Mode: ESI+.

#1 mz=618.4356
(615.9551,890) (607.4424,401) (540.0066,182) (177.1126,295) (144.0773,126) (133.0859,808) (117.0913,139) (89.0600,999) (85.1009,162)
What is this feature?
Fragments with one fitting formula: 133.0859 C6H13O3+, 117.0913 C6H13O2+, 89.0600 C4H9O2+, 85.1009 C6H13+. No confident formula. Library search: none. Retention 17.0 min.

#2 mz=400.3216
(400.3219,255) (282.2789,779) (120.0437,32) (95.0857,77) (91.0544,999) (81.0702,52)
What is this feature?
Tentative formulas, best first: C26H42NO2+ (93% of fragment height). Top candidate: [M+H]+ of C26H41NO2. Assuming C26H42NO2+: peaks explained: 282.2789 C18H36NO+, 95.0857 C7H11+, 91.0544 C7H7+, 81.0702 C6H9+. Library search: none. Retention 17.2 min.

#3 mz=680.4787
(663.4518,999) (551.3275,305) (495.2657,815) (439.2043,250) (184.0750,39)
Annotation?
Likely Tris(2,4-di-tert-butylphenyl)phosphate, CC(C)(C)c1ccc(OP(=O)(Oc2ccc(C(C)(C)C)cc2C(C)(C)C)Oc2ccc(C(C)(C)C)cc2C(C)(C)C)c(C(C)(C)C)c1 (C42H63O4P, [M+NH4]+). (p = 0.74). Retention 22.7 min.
Chance of each structure for C42H63O4P [M+NH4]+: Tris(2,4-di-tert-butylphenyl)phosphate, CC(C)(C)c1ccc(OP(=O)(Oc2ccc(C(C)(C)C)cc2C(C)(C)C)Oc2ccc(C(C)(C)C)cc2C(C)(C)C)c(C(C)(C)C)c1: 74% | something else: 26%
Fragment ions: 663.4518 C42H64O4P+ (loss of NH3) | 551.3275 C34H48O4P+ | 495.2657 C30H40O4P+ | 439.2043 C26H32O4P+

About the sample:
Sample origin: Mus musculus
Acquired on: impact II
Preparation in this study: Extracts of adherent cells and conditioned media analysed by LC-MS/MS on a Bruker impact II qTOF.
Material: conditioned medium
Time: 24 h post exposure
Dose: MOI 200
Treatment: exposed to B. thailandensis
Strain: RAW264.7
Study: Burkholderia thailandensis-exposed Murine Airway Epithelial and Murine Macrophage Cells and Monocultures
